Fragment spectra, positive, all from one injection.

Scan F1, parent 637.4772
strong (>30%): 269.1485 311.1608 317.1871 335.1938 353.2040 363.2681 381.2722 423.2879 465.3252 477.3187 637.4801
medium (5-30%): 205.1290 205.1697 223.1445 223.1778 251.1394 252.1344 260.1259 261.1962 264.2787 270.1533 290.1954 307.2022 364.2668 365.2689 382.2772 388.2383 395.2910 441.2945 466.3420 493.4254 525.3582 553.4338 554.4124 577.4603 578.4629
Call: Tentative composition C36H65N2O7+. Another ion of the same compound would help confirm this. Estimated probability 0.71. RT = 9.7 min.
Annotated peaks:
- 205.1697: C13H21N2+
- 223.1445: C12H19N2O2+
- 251.1394: C13H19N2O3+
- 261.1962: C16H25N2O+
- 269.1485: C13H21N2O4+
- 270.1533: C10H24NO7+
- 290.1954: C14H28NO5+
- 307.2022: C17H27N2O3+
- 311.1608: C15H23N2O5+
- 317.1871: C18H25N2O3+
- 364.2668: C18H38NO6+
- 365.2689: C22H37O4+
- 395.2910: C22H39N2O4+
- 423.2879: C23H39N2O5+
- 441.2945: C23H41N2O6+
- 465.3252: C27H45O6+
- 477.3187: C28H45O6+
- 525.3582: C28H49N2O7+
- 577.4603: C34H61N2O5+
- 637.4801: C36H65N2O7+ precursor

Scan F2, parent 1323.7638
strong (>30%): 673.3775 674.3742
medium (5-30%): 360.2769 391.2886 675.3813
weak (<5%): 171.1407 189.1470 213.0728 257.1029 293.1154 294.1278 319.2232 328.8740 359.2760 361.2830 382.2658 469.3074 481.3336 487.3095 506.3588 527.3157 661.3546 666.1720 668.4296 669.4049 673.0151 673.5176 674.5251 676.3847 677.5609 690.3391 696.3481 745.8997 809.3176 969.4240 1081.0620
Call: Tentative composition C64H116NaO26+. Another ion of the same compound would help confirm this. Much of the strong signal is not assigned to this ion. RT = 7.0 min

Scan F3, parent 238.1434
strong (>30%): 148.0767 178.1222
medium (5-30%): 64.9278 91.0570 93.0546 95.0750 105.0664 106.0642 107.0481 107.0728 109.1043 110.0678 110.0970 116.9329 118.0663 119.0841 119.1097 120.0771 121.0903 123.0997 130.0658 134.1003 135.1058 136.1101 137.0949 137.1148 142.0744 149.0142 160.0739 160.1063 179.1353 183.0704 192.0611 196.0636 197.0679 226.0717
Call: Tentative composition C13H20NO3+. Much of the strong signal is not assigned to this ion. RT = 5.2 min

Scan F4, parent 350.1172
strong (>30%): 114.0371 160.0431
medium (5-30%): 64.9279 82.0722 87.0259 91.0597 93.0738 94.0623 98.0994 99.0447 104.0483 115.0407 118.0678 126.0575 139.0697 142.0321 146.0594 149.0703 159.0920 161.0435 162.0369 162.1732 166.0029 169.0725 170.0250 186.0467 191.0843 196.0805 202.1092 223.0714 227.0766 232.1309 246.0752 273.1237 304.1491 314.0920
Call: Likely formula C16H19N3O4S ([M+H]+, ion C16H20N3O4S+). Estimated probability 1.00. RT = 3.5 min.
Possible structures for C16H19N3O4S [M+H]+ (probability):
- 30% Ampicillin, CC1(C)SC2C(NC(=O)C(N)c3ccccc3)C(=O)N2C1C(=O)O
- 18% CC1(C)SC(C2NC(=O)C(c3ccccc3)NC2=O)NC1C(=O)O
- 5% CC1(C)SC2C(NC(=O)CNc3ccccc3)C(=O)N2C1C(=O)O
- 3% CC1CSC2C(NC(=O)C(N)c3ccccc3)C(=O)N2C1C(=O)O (in silico)
- 44% not listed
Annotated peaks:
- 87.0259: C4H7S+
- 99.0447: C5H7O2+
- 104.0483: C7H6N+
- 114.0371: C5H8NS+
- 118.0678: C5H12NS+
- 142.0321: C6H8NOS+
- 146.0594: C9H8NO+
- 149.0703: C8H9N2O+
- 159.0920: C10H11N2+
- 160.0431: C6H10NO2S+
- 162.0369: C9H8NS+
- 196.0805: C10H14NOS+
- 202.1092: C9H16NO4+
- 223.0714: C10H11N2O4+
- 246.0752: C13H12NO4+
- 273.1237: C15H17N2O3+

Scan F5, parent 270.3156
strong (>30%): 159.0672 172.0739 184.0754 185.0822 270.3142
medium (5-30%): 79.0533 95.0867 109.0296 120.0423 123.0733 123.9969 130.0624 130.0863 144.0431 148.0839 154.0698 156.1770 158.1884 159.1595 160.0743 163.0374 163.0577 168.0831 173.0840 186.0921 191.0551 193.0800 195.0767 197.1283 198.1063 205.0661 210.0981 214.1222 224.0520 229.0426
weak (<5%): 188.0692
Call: No confident formula. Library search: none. RT = 6.6 min

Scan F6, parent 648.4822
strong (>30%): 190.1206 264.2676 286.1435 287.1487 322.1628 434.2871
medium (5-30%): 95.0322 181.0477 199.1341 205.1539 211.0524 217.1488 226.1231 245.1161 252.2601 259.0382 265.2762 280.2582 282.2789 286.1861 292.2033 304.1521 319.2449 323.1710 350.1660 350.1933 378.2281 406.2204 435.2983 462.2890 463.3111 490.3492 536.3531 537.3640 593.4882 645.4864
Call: Tentative formulas, best first: C38H66NO7+ (score 0.49, explains 88%). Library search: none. RT = 10.9 min

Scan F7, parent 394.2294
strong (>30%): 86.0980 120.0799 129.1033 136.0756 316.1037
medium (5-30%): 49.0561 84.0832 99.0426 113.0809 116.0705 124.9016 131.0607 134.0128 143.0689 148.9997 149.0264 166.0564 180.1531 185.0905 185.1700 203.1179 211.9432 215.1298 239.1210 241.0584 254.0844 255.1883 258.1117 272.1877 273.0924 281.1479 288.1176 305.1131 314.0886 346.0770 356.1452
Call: By mass alone: 129.1033 C6H13N2O+, 116.0705 C5H10NO2+, 113.0809 C4H9N4+. No confident formula. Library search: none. RT = 3.1 min

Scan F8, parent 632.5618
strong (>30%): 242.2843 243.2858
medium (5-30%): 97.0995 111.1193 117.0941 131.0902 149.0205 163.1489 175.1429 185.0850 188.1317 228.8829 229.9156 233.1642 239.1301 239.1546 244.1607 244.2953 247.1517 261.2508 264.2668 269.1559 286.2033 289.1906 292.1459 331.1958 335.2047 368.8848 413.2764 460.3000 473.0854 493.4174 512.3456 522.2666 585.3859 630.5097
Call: Tentative composition C40H74NO4+. Much of the strong signal is not assigned to this ion. RT = 9.8 min

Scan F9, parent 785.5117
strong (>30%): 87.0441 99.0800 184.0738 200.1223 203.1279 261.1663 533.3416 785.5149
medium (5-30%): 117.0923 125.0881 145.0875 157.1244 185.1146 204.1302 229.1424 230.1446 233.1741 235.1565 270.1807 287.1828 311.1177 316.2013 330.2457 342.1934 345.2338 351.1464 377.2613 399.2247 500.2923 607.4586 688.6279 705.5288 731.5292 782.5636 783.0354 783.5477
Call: By mass alone: 117.0923 C6H13O2+, 87.0441 C4H7O2+. No confident formula. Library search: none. RT = 10.4 min

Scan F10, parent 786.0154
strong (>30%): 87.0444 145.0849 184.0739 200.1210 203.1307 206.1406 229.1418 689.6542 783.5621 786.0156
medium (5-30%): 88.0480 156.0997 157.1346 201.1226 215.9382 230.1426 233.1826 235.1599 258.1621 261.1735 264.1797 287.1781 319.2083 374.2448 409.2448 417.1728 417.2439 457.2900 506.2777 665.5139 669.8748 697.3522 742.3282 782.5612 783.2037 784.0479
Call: By mass alone: 157.1346 C8H17N2O+, 87.0444 C4H7O2+. No confident formula. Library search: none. RT = 10.4 min

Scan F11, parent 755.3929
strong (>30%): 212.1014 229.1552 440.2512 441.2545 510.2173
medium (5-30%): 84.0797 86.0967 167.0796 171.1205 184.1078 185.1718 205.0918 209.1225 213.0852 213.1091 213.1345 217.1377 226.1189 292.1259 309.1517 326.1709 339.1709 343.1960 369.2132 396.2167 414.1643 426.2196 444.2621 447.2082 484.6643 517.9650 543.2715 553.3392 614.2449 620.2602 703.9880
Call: By mass alone: 86.0967 C5H12N+, 84.0797 C5H10N+. No confident formula. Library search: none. RT = 3.6 min

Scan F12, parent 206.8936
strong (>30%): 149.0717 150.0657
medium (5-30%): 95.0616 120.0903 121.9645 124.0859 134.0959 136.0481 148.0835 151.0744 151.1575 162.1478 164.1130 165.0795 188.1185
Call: No confident formula. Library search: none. RT = 13.2 min

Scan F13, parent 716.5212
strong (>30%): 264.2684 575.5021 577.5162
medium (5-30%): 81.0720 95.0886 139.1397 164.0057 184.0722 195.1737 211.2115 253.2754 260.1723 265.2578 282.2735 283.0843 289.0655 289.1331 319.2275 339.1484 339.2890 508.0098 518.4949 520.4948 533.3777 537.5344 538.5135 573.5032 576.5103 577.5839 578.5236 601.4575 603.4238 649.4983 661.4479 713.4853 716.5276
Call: Tentative composition C39H75NO8P+. Likely class: Glycerophospholipids. Estimated probability 0.83. RT = 10.6 min.
Annotated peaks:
- 184.0722: C5H15NO4P+
- 195.1737: C13H23O+
- 264.2684: C18H34N+
- 319.2275: C20H31O3+
- 339.2890: C21H39O3+
- 518.4949: C34H64NO2+
- 573.5032: C34H70O4P+
- 575.5021: C37H67O4+
- 576.5103: C33H71NO4P+
- 577.5162: C37H69O4+
- 601.4575: C34H66O6P+
- 716.5276: C39H75NO8P+ precursor

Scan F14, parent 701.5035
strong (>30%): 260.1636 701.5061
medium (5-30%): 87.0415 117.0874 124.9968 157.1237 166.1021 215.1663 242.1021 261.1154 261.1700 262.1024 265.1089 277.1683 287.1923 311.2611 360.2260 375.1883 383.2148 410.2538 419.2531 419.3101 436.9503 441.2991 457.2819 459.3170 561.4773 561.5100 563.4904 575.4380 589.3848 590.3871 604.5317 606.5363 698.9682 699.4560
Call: By mass alone: 157.1237 C9H17O2+. No confident formula. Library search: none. RT = 10.5 min

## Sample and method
Source given for the study: Homo sapiens
Acquired on: maXis
Preparation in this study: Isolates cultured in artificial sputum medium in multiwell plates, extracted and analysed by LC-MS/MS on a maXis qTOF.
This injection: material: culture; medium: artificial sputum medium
Data set: CF Strains ASM Media
Accession: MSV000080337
